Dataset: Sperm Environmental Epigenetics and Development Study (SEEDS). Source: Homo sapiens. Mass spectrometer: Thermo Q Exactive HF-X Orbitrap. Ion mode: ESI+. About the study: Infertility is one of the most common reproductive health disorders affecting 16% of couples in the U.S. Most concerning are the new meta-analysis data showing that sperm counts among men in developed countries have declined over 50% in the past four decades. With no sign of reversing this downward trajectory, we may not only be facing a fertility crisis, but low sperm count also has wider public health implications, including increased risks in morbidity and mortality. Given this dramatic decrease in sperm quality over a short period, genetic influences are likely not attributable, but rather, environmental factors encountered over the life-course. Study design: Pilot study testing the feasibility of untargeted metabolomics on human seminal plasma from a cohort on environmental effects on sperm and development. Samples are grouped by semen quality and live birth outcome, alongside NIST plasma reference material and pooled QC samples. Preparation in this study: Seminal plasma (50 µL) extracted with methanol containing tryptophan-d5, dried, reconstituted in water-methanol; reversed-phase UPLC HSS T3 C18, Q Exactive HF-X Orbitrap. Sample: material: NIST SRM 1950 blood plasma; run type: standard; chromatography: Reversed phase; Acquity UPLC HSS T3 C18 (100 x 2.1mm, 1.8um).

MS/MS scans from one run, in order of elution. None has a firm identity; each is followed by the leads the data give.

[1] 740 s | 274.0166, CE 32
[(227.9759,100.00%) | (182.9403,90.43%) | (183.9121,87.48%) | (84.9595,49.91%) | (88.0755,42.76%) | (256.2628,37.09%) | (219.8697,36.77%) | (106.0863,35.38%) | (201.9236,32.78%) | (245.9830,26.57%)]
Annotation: Reads as inorganic or metal-containing ion. Confidence 0.80. The spectrum may be mixed.

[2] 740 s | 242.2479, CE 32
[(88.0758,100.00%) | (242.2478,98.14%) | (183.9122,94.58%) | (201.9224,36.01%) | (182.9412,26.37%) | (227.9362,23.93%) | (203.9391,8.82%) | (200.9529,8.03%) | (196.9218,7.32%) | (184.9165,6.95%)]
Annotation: Tentative composition C15H32NO+. The spectrum may be mixed.

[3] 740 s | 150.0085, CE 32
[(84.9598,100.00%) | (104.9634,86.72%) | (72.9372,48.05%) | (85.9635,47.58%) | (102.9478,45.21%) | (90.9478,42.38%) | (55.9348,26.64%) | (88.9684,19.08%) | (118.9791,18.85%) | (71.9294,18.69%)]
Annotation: Reads as inorganic or metal-containing ion. Confidence 0.80. The spectrum may be mixed.

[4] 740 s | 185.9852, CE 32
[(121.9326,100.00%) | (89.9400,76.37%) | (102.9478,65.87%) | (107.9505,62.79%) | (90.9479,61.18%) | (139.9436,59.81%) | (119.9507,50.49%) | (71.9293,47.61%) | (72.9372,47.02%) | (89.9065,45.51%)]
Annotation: Reads as inorganic or metal-containing ion. Confidence 0.80. The spectrum may be mixed.

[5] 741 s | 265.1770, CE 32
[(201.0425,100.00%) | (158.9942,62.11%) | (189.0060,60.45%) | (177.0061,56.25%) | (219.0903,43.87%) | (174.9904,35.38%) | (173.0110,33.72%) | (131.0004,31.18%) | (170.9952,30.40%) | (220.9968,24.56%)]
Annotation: No confident match or formula. The spectrum may be mixed.

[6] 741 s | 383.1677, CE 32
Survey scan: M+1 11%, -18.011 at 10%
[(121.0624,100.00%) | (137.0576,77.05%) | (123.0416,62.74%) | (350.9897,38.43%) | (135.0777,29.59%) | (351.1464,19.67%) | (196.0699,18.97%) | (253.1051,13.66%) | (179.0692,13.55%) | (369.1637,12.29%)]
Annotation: Candidate ion formulas, none certain: C17H28NaO8+ (score 0.27, explains 55%).

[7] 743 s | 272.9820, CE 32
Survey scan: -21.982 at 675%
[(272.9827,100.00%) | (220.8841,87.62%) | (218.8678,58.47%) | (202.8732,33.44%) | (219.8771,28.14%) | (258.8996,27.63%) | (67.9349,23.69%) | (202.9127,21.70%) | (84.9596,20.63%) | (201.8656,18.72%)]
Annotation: Tentative composition C6H13Cl2NaO4P+. Another ion of the same compound would help confirm this. Some main peaks are unassigned, so the spectrum may be mixed.

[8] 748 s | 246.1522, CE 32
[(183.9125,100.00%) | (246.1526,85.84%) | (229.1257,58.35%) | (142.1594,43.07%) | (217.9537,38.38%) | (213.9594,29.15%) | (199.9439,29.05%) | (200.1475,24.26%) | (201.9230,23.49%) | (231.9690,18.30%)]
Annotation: Precursor loses NH3 to 229.1257. Fragments with one fitting formula: 142.1594 C9H20N+. The spectrum may be mixed.

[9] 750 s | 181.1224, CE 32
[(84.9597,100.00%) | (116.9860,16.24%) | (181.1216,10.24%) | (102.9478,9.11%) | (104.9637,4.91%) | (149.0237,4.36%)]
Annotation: Tentative composition C11H17O2+. The call may need more than this one scan. Some main peaks are unassigned, so the spectrum may be mixed. The spectrum may be mixed.

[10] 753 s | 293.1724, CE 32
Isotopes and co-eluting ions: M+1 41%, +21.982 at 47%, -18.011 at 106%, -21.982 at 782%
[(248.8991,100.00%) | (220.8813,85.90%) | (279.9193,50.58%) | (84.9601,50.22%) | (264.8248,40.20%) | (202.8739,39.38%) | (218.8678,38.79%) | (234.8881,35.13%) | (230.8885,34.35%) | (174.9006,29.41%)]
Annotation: Reads as inorganic or metal-containing ion. Confidence 0.80.

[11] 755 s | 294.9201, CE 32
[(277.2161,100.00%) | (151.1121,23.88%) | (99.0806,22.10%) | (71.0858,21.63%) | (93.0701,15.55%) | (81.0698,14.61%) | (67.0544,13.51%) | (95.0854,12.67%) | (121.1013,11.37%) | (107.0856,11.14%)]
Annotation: Reads as inorganic or metal-containing ion. This scan alone may not settle the call. Confidence 0.78. The spectrum may be mixed.

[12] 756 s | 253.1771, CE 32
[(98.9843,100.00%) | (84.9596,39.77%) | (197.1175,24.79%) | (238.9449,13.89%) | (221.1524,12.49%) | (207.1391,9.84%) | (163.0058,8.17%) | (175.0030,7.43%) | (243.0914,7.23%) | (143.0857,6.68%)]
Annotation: Unknown. The spectrum may be mixed.

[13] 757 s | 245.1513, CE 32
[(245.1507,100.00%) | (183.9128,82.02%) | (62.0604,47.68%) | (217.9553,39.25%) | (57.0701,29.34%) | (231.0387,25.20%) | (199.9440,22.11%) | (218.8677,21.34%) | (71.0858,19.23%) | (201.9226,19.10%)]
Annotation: Fragments with one fitting formula: 71.0858 C5H11+, 62.0604 C2H8NO+, 57.0701 C4H9+. The spectrum may be mixed.

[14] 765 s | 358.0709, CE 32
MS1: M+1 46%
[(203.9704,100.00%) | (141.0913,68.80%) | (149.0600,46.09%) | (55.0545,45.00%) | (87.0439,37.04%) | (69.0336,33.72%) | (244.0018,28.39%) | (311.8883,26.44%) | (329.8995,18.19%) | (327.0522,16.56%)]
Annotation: Fragments with one fitting formula: 141.0913 C8H13O2+, 87.0439 C4H7O2+, 69.0336 C4H5O+, 55.0545 C4H7+.

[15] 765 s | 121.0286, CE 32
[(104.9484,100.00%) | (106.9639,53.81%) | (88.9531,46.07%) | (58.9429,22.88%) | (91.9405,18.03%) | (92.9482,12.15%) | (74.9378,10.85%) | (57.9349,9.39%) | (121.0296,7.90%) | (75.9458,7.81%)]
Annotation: Tentative composition C7H5O2+. Some main peaks are unassigned, so the spectrum may be mixed. The spectrum may be mixed.

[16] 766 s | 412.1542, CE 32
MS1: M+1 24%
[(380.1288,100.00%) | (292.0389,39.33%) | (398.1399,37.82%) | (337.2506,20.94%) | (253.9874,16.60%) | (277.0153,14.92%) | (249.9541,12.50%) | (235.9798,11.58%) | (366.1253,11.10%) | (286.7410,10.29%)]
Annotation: Precursor loses CH4O to 380.1288. Candidate ion formulas, none certain: C26H22NO4+ (score 0.58, explains 43%). If C26H22NO4+: fragments: 398.1399 C25H20NO4+, 380.1288 C25H18NO3+.

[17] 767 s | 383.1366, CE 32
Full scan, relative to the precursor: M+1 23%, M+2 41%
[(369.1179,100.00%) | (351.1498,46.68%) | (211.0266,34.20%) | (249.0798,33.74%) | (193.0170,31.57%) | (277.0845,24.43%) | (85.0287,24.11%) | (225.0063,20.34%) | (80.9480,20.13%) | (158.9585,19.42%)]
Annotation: Fragments with one fitting formula: 85.0287 C4H5O2+.

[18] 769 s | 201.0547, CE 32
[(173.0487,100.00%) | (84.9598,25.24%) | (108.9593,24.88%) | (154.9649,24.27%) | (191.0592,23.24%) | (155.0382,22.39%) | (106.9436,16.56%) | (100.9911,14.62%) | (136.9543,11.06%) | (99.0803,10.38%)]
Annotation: Tentative composition C12H9O3+. The call may need more than this one scan. Some main peaks are unassigned, so the spectrum may be mixed. The spectrum may be mixed.

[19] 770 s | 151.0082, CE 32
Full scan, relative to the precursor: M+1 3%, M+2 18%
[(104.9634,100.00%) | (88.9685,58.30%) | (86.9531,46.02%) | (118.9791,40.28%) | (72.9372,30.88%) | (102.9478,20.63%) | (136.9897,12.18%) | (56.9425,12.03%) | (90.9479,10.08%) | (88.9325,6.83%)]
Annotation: Reads as inorganic or metal-containing ion. Confidence 0.80.

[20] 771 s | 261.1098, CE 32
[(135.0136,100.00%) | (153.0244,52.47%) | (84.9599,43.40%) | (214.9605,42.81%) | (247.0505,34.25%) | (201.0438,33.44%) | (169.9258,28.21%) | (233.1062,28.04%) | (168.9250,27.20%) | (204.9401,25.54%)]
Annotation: The ion is C13H18NaO4+. Another ion of the same compound would help confirm this. The spectrum may be mixed.

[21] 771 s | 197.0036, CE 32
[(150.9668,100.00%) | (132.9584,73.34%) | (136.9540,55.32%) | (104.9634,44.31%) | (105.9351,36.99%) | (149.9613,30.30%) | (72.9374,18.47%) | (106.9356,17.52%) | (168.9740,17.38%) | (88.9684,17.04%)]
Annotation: Reads as inorganic or metal-containing ion. Confidence 0.80. The spectrum may be mixed.

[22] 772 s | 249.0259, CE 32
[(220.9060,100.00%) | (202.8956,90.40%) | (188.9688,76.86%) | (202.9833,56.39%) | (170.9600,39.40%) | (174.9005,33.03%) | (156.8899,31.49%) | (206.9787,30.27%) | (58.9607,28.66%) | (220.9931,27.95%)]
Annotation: Reads as inorganic or metal-containing ion. Confidence 0.80. The spectrum may be mixed.

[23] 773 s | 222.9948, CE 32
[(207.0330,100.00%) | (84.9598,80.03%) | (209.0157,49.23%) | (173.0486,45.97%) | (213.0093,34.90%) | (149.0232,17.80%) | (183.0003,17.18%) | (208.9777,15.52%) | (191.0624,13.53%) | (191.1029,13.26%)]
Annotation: Unassigned. The spectrum may be mixed.

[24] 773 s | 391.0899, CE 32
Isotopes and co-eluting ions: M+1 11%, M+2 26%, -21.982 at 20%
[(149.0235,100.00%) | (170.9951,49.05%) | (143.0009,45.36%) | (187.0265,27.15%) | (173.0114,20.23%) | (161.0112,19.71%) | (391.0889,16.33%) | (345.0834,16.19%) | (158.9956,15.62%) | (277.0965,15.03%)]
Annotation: Candidate ion formulas, none certain: C11H20N4NaO8S+ (score 0.11, explains 90%).

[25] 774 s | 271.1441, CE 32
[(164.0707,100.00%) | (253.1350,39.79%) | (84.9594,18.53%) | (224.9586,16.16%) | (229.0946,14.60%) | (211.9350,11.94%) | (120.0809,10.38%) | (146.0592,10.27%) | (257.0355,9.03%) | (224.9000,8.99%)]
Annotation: Tentative composition C16H19N2O2+. The spectrum may be mixed.

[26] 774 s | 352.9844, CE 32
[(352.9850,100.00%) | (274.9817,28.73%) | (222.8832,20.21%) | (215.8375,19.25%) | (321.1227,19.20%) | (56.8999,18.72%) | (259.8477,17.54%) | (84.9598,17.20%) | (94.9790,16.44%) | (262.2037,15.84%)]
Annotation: Reads as inorganic or metal-containing ion. Confidence 0.65. The spectrum may be mixed.

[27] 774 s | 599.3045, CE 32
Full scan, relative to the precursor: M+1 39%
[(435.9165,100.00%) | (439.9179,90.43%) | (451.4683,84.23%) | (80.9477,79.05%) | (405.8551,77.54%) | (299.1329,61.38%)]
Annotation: The ion is C28H48NaO12+. Another ion of the same compound would help confirm this. Some main peaks are unassigned, so the spectrum may be mixed.

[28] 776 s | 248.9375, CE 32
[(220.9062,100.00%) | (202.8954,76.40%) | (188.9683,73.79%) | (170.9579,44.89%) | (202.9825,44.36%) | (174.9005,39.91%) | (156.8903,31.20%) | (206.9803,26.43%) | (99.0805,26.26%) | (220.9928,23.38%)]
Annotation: Reads as inorganic or metal-containing ion. Confidence 0.80. The spectrum may be mixed.

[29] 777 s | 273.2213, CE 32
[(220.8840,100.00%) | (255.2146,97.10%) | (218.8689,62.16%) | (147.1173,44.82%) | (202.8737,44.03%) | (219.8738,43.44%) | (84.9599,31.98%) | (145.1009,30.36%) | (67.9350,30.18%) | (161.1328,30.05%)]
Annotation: The ion is C19H29O+. The spectrum may be mixed.

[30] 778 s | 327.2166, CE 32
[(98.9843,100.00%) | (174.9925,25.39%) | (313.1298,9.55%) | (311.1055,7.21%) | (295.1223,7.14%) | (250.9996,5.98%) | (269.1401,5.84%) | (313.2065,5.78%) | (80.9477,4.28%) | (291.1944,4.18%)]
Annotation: Tentative composition C18H31O5+. Another ion of the same compound would help confirm this. Some main peaks are unassigned, so the spectrum may be mixed. The spectrum may be mixed.

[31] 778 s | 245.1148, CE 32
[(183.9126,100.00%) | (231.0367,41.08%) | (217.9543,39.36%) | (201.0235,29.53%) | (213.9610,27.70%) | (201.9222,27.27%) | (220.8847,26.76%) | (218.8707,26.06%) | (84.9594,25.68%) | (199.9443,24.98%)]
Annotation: Reads as inorganic or metal-containing ion. Confidence 0.80. The spectrum may be mixed.

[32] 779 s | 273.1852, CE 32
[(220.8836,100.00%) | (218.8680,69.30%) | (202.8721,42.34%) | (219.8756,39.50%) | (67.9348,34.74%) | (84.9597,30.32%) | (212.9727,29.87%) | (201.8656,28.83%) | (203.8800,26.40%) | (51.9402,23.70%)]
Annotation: Tentative composition C18H25O2+. Possibly formed in the source. Some main peaks are unassigned, so the spectrum may be mixed. The spectrum may be mixed.

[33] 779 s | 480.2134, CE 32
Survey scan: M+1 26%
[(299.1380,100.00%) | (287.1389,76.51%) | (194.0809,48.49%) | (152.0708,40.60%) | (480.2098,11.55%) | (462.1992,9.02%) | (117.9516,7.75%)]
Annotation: Ion C26H30N3O6+, likely [M+H]+ of C26H29N3O6; structure open. Confidence 0.94.
Structure candidates for C26H29N3O6 [M+H]+, most likely first: C=CC1=C(C)C(=Cc2[nH]c(Cc3[nH]c(C=O)c(C)c3CCC(=O)O)c(CCC(=O)O)c2C)NC1=O (0.22); C=CC1=C(C)C(=O)NC1=Cc1[nH]c(Cc2[nH]c(C=O)c(C)c2CCC(=O)O)c(CCC(=O)O)c1C (0.18); none of these (0.60)
Fragment ions: m/z 152.0708 C8H10NO2+; m/z 194.0809 C10H12NO3+; m/z 287.1389 C16H19N2O3+; m/z 480.2098 C26H30N3O6+ precursor

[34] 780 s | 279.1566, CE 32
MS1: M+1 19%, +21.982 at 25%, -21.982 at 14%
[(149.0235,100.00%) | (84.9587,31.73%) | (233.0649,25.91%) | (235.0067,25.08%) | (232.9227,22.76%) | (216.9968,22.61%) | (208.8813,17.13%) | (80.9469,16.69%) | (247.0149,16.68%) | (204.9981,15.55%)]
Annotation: No annotation.
